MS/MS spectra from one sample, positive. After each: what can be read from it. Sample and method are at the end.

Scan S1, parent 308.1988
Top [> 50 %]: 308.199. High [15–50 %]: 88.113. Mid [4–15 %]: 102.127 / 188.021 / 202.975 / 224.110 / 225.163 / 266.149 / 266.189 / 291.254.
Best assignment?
Mass differences fit C2H2O to 266.189. Small ions: 88.113 C5H14N+. Formula: undetermined. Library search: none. RT 874 s.

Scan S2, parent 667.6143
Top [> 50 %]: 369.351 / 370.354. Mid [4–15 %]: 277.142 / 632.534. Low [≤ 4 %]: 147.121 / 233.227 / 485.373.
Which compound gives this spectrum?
Ranked ion formulas (unconfirmed): C44H79N2O2+ (score 0.11, explains 64%). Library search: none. RT 868 s.

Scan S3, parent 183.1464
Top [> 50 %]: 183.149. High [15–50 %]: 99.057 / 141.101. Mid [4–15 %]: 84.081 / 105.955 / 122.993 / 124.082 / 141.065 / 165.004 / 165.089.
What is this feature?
Mass differences fit C3H6 to 141.101. Formula: undetermined. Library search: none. RT 1116 s.

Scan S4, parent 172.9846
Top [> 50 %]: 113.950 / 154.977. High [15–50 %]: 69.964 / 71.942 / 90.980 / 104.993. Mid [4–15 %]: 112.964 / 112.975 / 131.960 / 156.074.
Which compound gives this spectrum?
Reads as inorganic or metal-containing ion. RT 867 s.

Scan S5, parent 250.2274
Top [> 50 %]: 250.227 [C15H28N3+ (precursor)]. High [15–50 %]: 124.087 [C6H10N3+] / 166.134 [C9H16N3+ (C6H12 lost)] / 208.181 [C12H22N3+ (C3H6 lost)]. Mid [4–15 %]: 167.154 [C10H19N2+ (C5H9N lost)] / 208.140. Low [≤ 4 %]: 84.083 / 125.108 [C7H13N2+] / 149.069 / 166.097.
Annotation?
Likely formula C15H27N3 ([M+H]+, ion C15H28N3+). RT 770 s.

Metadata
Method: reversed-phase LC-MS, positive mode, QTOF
Run type: pooled QC
Study: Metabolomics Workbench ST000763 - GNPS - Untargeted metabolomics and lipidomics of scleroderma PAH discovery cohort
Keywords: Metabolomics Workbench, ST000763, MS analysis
